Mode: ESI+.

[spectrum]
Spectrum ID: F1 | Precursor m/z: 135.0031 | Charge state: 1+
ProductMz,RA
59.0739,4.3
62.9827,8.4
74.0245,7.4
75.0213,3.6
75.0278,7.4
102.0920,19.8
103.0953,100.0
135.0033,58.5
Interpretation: Unknown. It comes off at 18 s.

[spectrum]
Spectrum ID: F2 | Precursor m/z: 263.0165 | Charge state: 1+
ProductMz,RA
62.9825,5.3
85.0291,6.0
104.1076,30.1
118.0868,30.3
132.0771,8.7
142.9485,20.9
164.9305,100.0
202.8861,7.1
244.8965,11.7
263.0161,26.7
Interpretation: Likely inorganic or metal-containing ion. It comes off at 19 s.

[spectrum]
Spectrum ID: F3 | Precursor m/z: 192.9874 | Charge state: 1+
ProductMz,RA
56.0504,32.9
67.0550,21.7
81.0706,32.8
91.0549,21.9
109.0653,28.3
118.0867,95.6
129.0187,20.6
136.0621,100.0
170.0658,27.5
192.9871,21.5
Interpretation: Unassigned. It comes off at 25 s.

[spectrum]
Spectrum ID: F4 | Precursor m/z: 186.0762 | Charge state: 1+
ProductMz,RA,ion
84.0451,43.4,C4H6NO+
84.9603,40.6,
85.0292,38.9,C4H5O2+
114.0556,36.4,C5H8NO2+
126.0553,79.4,C6H8NO2+
128.9511,100.0,
144.0658,38.4,C6H10NO3+
146.9618,47.7,
162.9643,47.7,
186.0769,43.0,C8H12NO4+ (precursor)
Interpretation: Best ion formula, uncertain: C8H12NO4+. It comes off at 35 s.

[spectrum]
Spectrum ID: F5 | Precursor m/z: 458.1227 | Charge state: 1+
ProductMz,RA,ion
76.0223,28.0,C2H6NS+
84.0451,32.1,C4H6NO+
122.0605,50.0,C7H8NO+
137.0063,24.9,C7H5OS+
142.0327,19.0,C6H8NOS+
180.0486,53.5,C9H10NOS+
190.0327,21.5,C10H8NOS+
234.0768,17.3,C12H12NO4+
283.0749,100.0,
293.0593,26.5,C10H15NO7S+•
Interpretation: Likely formula C18H23N3O9S ([M+H]+, ion C18H24N3O9S+). Likely class: Carboxylic acids and derivatives. It comes off at 45 s.

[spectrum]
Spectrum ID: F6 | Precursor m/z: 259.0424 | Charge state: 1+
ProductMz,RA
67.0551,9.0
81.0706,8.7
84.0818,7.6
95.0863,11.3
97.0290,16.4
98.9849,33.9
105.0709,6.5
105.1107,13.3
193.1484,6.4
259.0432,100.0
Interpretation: Low-mass fragments fit 105.0709 C8H9+, 97.0290 C5H5O2+. It comes off at 45 s.

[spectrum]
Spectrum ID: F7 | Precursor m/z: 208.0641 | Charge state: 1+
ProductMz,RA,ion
56.0503,17.4,C3H6N+
84.9604,26.2,
98.0606,63.4,C5H8NO+
126.0190,13.1,C5H4NO3+
144.0659,95.4,C6H10NO3+
149.0599,29.0,
156.9747,11.7,
174.9851,39.3,
184.9697,100.0,
208.0610,17.9,
Interpretation: Best ion formula, uncertain: C7H14NO4S+. Likely class: Carboxylic acids and derivatives. It comes off at 93 s.

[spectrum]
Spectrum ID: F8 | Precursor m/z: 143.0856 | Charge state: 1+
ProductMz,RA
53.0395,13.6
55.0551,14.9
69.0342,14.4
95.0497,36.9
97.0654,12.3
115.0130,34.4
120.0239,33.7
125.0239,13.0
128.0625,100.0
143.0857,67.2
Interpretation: Best ion formula, uncertain: C11H11+. The call may need more than this one scan. It comes off at 135 s.

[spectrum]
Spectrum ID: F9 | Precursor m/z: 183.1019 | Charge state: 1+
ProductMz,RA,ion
72.0816,36.4,
93.0705,66.9,C7H9+
100.0763,32.3,
107.0860,52.8,C8H11+
109.1017,44.2,C8H13+
113.9641,100.0,
119.0861,31.0,C9H11+
137.0964,62.7,C9H13O+
165.0913,38.7,C10H13O2+
183.1032,30.5,C10H15O3+ (precursor)
Interpretation: Likely formula C10H14O3 ([M+H]+, ion C10H15O3+). It comes off at 137 s.

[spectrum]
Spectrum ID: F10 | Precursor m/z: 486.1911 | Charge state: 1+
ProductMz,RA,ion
55.0187,17.3,C3H3O+
84.0451,32.3,C4H6NO+
112.0399,16.4,C5H6NO2+
130.0503,100.0,C5H8NO3+
177.0334,16.5,C5H9N2O3S+
211.0793,67.1,C11H15O2S+
254.1215,19.5,C13H20NO2S+
357.1486,27.5,C16H25N2O5S+
411.1585,9.6,
486.1909,15.9,C21H32N3O8S+ (precursor)
Interpretation: Best ion formula, uncertain: C21H32N3O8S+. It comes off at 145 s.

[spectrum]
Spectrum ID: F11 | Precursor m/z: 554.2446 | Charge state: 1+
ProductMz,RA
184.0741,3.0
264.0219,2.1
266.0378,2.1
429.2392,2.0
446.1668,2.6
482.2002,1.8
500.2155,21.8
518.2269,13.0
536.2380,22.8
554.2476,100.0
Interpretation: Neutral losses: H2O to 536.2380, 2 H2O to 518.2269, 3 H2O to 500.2155. It comes off at 154 s.

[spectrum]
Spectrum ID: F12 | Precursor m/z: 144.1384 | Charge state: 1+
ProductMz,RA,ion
55.0552,6.0,C4H7+
57.0707,12.7,C4H9+
60.0453,8.3,C2H6NO+
72.0815,13.7,C4H10N+
83.0863,7.2,C6H11+
88.0764,16.1,C4H10NO+
98.0608,21.5,
100.0250,10.0,
102.0921,22.1,C5H12NO+
144.1387,100.0,C8H18NO+ (precursor)
Interpretation: Likely formula C8H17NO ([M+H]+, ion C8H18NO+). It comes off at 154 s.
Chance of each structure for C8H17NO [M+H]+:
  0.11 Octanamide, CCCCCCCC(N)=O
  0.89 something else

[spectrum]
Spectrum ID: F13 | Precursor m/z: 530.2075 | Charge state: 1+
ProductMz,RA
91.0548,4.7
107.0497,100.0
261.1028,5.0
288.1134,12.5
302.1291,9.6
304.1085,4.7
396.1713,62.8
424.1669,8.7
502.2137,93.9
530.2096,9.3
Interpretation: Low-mass fragments fit 107.0497 C7H7O+. Candidate ion formulas, none certain: C33H28N3O4+ (score 0.09, explains 94%). It comes off at 165 s.

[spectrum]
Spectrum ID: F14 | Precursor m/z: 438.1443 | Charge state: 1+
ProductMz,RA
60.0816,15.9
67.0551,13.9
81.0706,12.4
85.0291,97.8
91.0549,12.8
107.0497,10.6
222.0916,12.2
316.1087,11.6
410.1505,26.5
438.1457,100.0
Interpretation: Candidate ion formulas, none certain: C26H20N3O4+ (score 0.79, explains 97%). The first would be C26H19N3O4 as [M+H]+. Assuming C26H20N3O4+: main product ions: 410.1505 C25H20N3O3+, 316.1087 C19H14N3O2+, 222.0916 C15H12NO+, 107.0497 C7H7O+, 91.0549 C7H7+, 85.0291 C4H5O2+, 81.0706 C6H9+, 67.0551 C5H7+. It comes off at 166 s.

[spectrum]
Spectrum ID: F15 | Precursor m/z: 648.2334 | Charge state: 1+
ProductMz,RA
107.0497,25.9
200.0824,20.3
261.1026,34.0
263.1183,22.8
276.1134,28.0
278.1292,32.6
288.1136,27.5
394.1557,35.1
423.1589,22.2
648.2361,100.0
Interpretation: Low-mass fragments fit 107.0497 C7H7O+. Candidate ion formulas, none certain: C37H34N3O8+ (score 0.10, explains 100%). It comes off at 168 s.

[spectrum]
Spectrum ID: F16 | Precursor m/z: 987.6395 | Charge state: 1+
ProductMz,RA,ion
71.0737,4.9,
86.0971,45.1,C5H12N+
98.9847,2.9,
104.1075,87.1,C5H14NO+
125.0002,25.0,C2H6O4P+
184.0737,100.0,C5H15NO4P+
311.2582,2.1,
476.3142,7.2,C24H47NO6P+
494.3248,90.1,
987.6409,7.6,C48H97N2O14P2+ (precursor)
Interpretation: Best ion formula, uncertain: C48H97N2O14P2+. Likely class: Glycerophospholipids. It comes off at 171 s.

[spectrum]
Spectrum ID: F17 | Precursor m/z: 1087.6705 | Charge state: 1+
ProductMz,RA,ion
86.0971,46.3,C5H12N+
98.9848,3.7,
104.1076,84.6,C5H14NO+
125.0002,26.5,C2H6O4P+
184.0738,100.0,C5H15NO4P+
502.3295,3.2,
520.3409,35.6,
544.3412,36.1,
568.3406,35.6,
1087.6732,7.8,C56H101N2O14P2+ (precursor)
Interpretation: Best ion formula, uncertain: C56H101N2O14P2+. It comes off at 174 s.

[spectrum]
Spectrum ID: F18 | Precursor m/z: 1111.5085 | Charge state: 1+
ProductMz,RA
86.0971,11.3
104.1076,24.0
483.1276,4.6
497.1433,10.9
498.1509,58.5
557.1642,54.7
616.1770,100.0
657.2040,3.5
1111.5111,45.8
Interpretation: Low-mass fragments fit 104.1076 C5H14NO+, 86.0971 C5H12N+. Often a marker: 104.1076 (choline); isomers are possible. It comes off at 177 s.

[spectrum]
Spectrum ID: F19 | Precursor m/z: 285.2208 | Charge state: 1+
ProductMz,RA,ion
81.0706,17.4,C6H9+
93.0706,24.5,C7H9+
95.0862,29.6,C7H11+
121.1017,30.9,C9H13+
129.0703,31.2,C10H9+
131.0859,24.3,C10H11+
145.1016,26.0,C11H13+
157.1016,20.9,C12H13+
267.2113,19.4,C20H27+
285.2216,100.0,C20H29O+ (precursor)
Interpretation: A weak lead: FA 20:5, C20H30O2, [M+H-H2O]+. It comes off at 183 s.

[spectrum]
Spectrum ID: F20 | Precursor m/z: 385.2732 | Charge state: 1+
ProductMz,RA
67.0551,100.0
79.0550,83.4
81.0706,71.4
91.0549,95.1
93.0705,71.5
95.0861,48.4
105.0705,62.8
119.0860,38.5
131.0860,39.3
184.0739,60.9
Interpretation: Low-mass fragments fit 131.0860 C10H11+, 119.0860 C9H11+, 105.0705 C8H9+, 95.0861 C7H11+, 93.0705 C7H9+, 91.0549 C7H7+, 81.0706 C6H9+, 79.0550 C6H7+, 67.0551 C5H7+. Often a marker: 91.0549 (benzyl or tropylium); isomers are possible. It comes off at 190 s.

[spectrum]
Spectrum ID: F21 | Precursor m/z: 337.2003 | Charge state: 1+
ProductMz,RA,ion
55.0551,45.6,C4H7+
67.0550,75.2,C5H7+
69.0707,47.5,C5H9+
79.0550,32.4,C6H7+
81.0706,100.0,C6H9+
83.0862,25.7,C6H11+
93.0705,29.8,C7H9+
95.0862,65.7,C7H11+
133.1016,29.2,C10H13+
149.0964,62.7,C10H13O+
Interpretation: Likely formula C19H28O5 ([M+H]+, ion C19H29O5+). It comes off at 193 s.

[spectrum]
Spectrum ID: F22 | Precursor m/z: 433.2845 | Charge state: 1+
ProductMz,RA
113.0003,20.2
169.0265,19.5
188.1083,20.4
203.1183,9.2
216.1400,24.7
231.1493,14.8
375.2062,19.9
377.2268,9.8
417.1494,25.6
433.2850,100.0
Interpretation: Ion formula C28H37N2O2+; adduct and structure open. This scan alone may not settle the call. It comes off at 209 s.

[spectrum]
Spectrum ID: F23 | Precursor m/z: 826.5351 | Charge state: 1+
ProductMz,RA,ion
67.0551,8.2,C5H7+
71.0737,9.0,
86.0971,59.2,C5H12N+
91.0548,7.5,C7H7+
125.0002,21.4,
146.9821,22.2,C2H5NaO4P+
184.0738,100.0,
643.4703,29.3,
767.4622,17.0,
826.5359,9.5,C46H78NNaO8P+ (precursor)
Interpretation: Best ion formula, uncertain: C46H78NNaO8P+. Likely class: Glycerophospholipids. It comes off at 218 s.

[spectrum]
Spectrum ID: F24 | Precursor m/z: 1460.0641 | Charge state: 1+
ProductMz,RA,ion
104.1075,2.2,
125.0002,21.0,C2H6O4P+
184.0737,100.0,C5H15NO4P+
730.5384,26.7,
756.5529,2.0,
1460.0726,14.7,C80H153N2O16P2+ (precursor)
Interpretation: Likely the lipid PC 32:2 (C40H76NO8P, [2M+H]+). Another ion of the same compound would help confirm this. It comes off at 223 s.

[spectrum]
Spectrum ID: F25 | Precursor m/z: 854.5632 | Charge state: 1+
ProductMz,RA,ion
60.0817,5.9,C3H10N+
71.0739,4.0,
86.0971,38.1,C5H12N+
98.9849,3.8,
125.0003,23.8,
146.9820,2.7,
184.0738,100.0,
671.5085,4.9,C45H67O4+
795.4967,3.4,
854.5696,3.2,C48H82NNaO8P+ (precursor)
Interpretation: Best ion formula, uncertain: C48H82NNaO8P+. Another ion of the same compound would help confirm this. It comes off at 226 s.

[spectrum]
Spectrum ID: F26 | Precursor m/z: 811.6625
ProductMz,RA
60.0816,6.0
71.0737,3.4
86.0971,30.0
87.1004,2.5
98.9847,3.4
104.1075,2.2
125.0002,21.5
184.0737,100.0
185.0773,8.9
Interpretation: Low-mass fragments fit 86.0971 C5H12N+, 60.0816 C3H10N+. It comes off at 251 s.

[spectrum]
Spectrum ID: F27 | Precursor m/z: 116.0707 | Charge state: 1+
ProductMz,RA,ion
60.0453,13.7,C2H6NO+
70.0659,100.0,C4H8N+ pyrrolinium (proline/pyrrolidine immonium)
88.0763,3.2,
102.0847,2.2,
109.9760,2.4,
116.0712,22.1,C5H10NO2+ (precursor)
Interpretation: [M+H]+ of C5H9NO2, probably Proline, O=C(O)C1CCCN1. Likely class: Carboxylic acids and derivatives. It comes off at 261 s.
Chance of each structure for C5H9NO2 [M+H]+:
  0.85 Proline, O=C(O)C1CCCN1
  0.15 something else

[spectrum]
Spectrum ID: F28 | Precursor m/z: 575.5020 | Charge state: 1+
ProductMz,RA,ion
55.0550,10.5,C4H7+
57.0707,20.1,C4H9+
67.0550,44.3,C5H7+
69.0706,12.5,C5H9+
81.0705,42.5,C6H9+
93.0704,11.4,C7H9+
95.0862,37.3,C7H11+
109.1019,13.5,C8H13+
263.2573,11.1,
575.5052,100.0,C37H67O4+ (precursor)
Interpretation: Likely formula C37H68O5 ([M+H-H2O]+, ion C37H67O4+). Likely class: Glycerolipids. It comes off at 276 s.

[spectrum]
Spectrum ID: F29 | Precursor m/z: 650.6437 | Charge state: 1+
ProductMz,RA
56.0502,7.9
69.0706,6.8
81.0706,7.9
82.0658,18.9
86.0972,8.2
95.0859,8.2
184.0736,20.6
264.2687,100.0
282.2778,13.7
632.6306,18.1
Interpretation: Ion formula C42H84NO3+; adduct and structure open. It comes off at 291 s.

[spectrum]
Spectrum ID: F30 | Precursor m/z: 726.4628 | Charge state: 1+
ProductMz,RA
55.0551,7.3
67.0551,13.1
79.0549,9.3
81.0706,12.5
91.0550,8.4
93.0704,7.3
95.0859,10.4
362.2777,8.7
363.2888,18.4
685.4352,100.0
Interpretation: Low-mass fragments fit 95.0859 C7H11+, 93.0704 C7H9+, 91.0550 C7H7+, 81.0706 C6H9+, 79.0549 C6H7+, 67.0551 C5H7+, 55.0551 C4H7+. It comes off at 302 s.

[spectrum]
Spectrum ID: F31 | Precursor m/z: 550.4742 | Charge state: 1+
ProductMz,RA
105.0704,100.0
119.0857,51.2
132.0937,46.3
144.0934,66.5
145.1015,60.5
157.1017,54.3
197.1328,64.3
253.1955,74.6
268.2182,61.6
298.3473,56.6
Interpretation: Low-mass fragments fit 157.1017 C12H13+, 145.1015 C11H13+, 119.0857 C9H11+, 105.0704 C8H9+. Candidate ion formulas, none certain: C34H65NO2P+ (score 0.10, explains 90%). It comes off at 311 s.

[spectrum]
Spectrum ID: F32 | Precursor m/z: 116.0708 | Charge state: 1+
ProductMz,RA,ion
56.0504,2.7,
60.0453,31.9,C2H6NO+
70.0659,100.0,C4H8N+ pyrrolinium (proline/pyrrolidine immonium)
88.0766,3.8,
116.0712,16.3,C5H10NO2+ (precursor)
Interpretation: [M+H]+ of C5H9NO2, probably Proline, O=C(O)C1CCCN1. Likely class: Carboxylic acids and derivatives. It comes off at 324 s.
Chance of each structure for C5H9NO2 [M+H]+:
  0.85 Proline, O=C(O)C1CCCN1
  0.15 something else

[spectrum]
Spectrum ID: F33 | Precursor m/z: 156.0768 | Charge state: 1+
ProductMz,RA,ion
58.0660,100.0,C3H8N+
69.0455,28.0,C3H5N2+
69.9527,17.0,
72.0816,19.8,C4H10N+
81.0456,13.8,C4H5N2+
98.0482,65.1,
110.0719,26.3,C5H8N3+
114.0668,16.8,C4H8N3O+
139.0743,42.2,C6H9N3O+•
156.0799,31.8,
Interpretation: Likely formula C6H9N3O2 ([M+H]+, ion C6H10N3O2+). It comes off at 324 s.
Chance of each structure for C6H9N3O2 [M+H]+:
  0.36 histidine, NC(Cc1c[nH]cn1)C(=O)O
  0.64 something else

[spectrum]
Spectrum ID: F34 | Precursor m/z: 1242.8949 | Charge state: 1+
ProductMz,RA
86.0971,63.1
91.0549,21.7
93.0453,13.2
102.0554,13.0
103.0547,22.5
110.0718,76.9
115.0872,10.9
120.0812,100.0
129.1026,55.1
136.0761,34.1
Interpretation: Low-mass fragments fit 120.0812 C8H10N+, 115.0872 C5H11N2O+, 110.0718 C5H8N3+, 103.0547 C8H7+, 102.0554 C4H8NO2+, 93.0453 C5H5N2+, 91.0549 C7H7+, 86.0971 C5H12N+. Often a marker: 120.0812 (phenylalanine immonium), 110.0718 (histidine immonium), 91.0549 (benzyl or tropylium); isomers are possible. It comes off at 358 s.

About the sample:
Source: Mus musculus
MS platform: Q Exactive Plus
Health: influenza
Extract: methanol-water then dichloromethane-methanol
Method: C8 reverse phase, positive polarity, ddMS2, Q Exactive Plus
Material: lung tissue
Latitude and longitude as deposited: 35.19 N, 97.44 W
Treatment: influenza A virus infection
Dataset: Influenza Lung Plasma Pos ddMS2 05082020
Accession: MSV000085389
